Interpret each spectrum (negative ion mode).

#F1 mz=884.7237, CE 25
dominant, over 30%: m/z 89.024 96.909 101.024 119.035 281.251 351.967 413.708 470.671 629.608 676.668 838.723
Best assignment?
Ion formula probably C51H98NO10-. Retention 899 s.

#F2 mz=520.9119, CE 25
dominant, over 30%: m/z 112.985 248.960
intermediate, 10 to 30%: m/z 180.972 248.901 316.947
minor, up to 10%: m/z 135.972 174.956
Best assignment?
Reads as inorganic or metal-containing ion. Retention 891 s.

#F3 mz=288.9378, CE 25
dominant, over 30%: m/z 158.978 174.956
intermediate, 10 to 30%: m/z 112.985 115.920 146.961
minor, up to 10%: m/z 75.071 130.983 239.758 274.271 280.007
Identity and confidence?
Reads as inorganic or metal-containing ion. Retention 896 s.

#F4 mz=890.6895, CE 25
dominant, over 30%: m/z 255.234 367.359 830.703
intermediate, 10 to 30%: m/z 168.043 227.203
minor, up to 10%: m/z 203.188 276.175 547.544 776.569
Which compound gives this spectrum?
Ion formula probably C49H97NO10P-. Class: Glycerophospholipids. Retention 893 s.
Peak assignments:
  m/z 168.043 C4H11NO4P-
  m/z 227.203 C14H27O2-
  m/z 255.234 C16H31O2-
  m/z 276.175 C13H27NO3P-
  m/z 367.359 C24H47O2-

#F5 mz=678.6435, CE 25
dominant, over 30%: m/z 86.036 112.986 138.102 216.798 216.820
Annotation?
Reads as inorganic or metal-containing ion. Retention 893 s.

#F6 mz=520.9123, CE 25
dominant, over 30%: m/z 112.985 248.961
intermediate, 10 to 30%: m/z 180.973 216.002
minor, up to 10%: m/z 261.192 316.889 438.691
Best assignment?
Reads as inorganic or metal-containing ion. Retention 898 s.

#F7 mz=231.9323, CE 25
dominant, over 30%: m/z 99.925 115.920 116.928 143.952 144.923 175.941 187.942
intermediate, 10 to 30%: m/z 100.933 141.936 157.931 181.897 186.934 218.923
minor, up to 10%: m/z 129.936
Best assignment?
Reads as inorganic or metal-containing ion. Retention 899 s.

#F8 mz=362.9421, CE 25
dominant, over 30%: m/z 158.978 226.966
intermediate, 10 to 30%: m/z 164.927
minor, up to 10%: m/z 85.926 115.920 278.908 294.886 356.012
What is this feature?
Reads as inorganic or metal-containing ion. Retention 897 s.

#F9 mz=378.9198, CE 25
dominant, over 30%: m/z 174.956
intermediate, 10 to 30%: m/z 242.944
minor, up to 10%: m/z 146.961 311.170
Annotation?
Reads as inorganic or metal-containing ion. Retention 891 s.

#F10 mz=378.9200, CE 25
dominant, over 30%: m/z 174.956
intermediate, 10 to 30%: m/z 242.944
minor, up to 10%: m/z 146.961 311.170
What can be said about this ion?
Reads as inorganic or metal-containing ion. Retention 897 s.

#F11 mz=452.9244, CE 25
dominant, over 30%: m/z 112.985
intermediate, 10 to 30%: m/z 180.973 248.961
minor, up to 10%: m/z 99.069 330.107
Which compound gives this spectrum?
Reads as inorganic or metal-containing ion. Retention 892 s.

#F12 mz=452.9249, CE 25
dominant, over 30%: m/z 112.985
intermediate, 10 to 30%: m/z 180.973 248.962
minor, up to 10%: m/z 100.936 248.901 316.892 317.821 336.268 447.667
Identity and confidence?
Reads as inorganic or metal-containing ion. Retention 899 s.

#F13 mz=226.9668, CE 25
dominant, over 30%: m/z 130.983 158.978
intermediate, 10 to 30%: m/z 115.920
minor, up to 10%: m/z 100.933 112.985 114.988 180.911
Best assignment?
Reads as inorganic or metal-containing ion. Retention 892 s.

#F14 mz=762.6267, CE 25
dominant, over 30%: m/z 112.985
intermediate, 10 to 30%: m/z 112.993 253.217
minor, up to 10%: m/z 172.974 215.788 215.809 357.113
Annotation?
Likely the lipid Cer 42:1;O2 (C42H83NO3, [M+CF3COO]-). This ion alone may not settle the call. Retention 898 s.
Peak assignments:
  m/z 112.985 C2F3O2-

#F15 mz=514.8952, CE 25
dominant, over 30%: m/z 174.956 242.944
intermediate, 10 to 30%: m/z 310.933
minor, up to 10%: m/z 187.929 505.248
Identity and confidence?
Reads as inorganic or metal-containing ion. Retention 900 s.

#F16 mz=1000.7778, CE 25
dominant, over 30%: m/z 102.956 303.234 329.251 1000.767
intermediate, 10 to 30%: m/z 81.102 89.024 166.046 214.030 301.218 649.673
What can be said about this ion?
Likely formula C60H108NO8P ([M-H]-, ion C60H107NO8P-). Retention 891 s.
Peak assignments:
  m/z 89.024 C3H5O3-
  m/z 301.218 C20H29O2-
  m/z 303.234 C20H31O2-
  m/z 1000.767 C60H107NO8P- (precursor)

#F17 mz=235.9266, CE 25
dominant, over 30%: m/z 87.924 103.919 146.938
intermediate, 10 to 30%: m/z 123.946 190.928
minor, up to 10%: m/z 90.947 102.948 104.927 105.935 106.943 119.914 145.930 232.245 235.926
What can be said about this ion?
Reads as inorganic or metal-containing ion. Retention 892 s.

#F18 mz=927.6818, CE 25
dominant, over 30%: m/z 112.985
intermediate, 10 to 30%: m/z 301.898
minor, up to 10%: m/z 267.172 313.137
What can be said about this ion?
Ion formula probably C49H97N2NaO10P-. This ion alone may not settle the call. Retention 891 s.
Peak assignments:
  m/z 112.985 C2H2NaO4-
  m/z 267.172 C14H23N2O3-

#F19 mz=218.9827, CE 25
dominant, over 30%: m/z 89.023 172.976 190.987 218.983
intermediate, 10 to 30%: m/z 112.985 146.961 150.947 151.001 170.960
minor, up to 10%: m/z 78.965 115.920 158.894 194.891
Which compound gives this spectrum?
Reads as inorganic or metal-containing ion. Retention 891 s.

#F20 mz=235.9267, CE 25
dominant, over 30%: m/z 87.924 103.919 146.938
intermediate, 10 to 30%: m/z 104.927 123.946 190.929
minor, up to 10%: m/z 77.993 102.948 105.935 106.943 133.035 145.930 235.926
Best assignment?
Reads as inorganic or metal-containing ion. Retention 898 s.

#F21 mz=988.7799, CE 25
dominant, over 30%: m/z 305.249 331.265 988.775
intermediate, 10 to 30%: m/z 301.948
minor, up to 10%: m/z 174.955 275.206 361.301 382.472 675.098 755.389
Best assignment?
Likely formula C59H108NO8P ([M-H]-, ion C59H107NO8P-). Class: Glycerophospholipids. A better scan would help confirm this. Retention 897 s.
Peak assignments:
  m/z 305.249 C20H33O2-
  m/z 331.265 C22H35O2-
  m/z 988.775 C59H107NO8P- (precursor)
Chance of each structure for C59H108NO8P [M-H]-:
  0.05 CCC=CCC=CCC=CCC=CCCCCCCC(=O)OC(COC=CCCCCCCCCCCCCCC)COP(=O)(O)OCCNC(=O)CCCCCCCCCCCCCCCCC
  0.03 CCC=CCC=CCC=CCC=CCCCCCCC(=O)OC(COC=CCCCCCCCCCCCCCCCC)COP(=O)(O)OCCNC(=O)CCCCCCCCCCCCCCC
  0.92 not listed

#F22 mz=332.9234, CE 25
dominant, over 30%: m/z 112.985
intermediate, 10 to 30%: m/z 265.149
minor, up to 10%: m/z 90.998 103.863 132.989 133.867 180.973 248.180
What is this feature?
Reads as inorganic or metal-containing ion. A better scan would help confirm this. Retention 897 s.

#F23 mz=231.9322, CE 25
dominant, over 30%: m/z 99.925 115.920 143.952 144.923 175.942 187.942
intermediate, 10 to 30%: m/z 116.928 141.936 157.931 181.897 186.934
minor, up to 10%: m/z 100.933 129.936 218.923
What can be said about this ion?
Reads as inorganic or metal-containing ion. Retention 892 s.

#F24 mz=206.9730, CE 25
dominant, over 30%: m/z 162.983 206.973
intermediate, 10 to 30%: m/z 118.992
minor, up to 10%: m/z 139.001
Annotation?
Reads as inorganic or metal-containing ion. Retention 898 s.

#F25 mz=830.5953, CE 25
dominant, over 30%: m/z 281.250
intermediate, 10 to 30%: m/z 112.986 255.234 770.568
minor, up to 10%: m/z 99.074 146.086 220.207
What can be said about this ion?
Likely formula C44H84NO8P ([M+HCOO]-, ion C45H85NO10P-). Class: Glycerophospholipids. A better scan would help confirm this. Retention 895 s.
Peak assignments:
  m/z 255.234 C16H31O2-
  m/z 281.250 C18H33O2-

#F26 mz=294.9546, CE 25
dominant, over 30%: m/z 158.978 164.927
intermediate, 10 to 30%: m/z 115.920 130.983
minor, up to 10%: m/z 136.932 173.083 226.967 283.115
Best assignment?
Reads as inorganic or metal-containing ion. Retention 898 s.

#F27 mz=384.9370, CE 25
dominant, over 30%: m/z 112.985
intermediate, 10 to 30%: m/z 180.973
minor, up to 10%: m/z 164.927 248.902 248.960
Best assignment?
Reads as salt cluster ion (C6O6F9Na2-). Retention 896 s.

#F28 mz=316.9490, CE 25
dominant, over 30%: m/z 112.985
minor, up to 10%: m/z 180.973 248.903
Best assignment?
Reads as inorganic or metal-containing ion. Retention 892 s.

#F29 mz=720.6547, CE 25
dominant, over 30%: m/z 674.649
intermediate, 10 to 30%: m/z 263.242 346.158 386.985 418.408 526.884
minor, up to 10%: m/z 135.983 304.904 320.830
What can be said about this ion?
Ion formula probably C45H86NO5-. A better scan would help confirm this. Retention 897 s.
Peak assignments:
  m/z 674.649 C44H84NO3- (loss of CH2O2)

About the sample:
Source: Homo sapiens
Acquired on: ABI Sciex 6600 TripleTOF
Genotype: wild type
Material: Cultured cells
Strain: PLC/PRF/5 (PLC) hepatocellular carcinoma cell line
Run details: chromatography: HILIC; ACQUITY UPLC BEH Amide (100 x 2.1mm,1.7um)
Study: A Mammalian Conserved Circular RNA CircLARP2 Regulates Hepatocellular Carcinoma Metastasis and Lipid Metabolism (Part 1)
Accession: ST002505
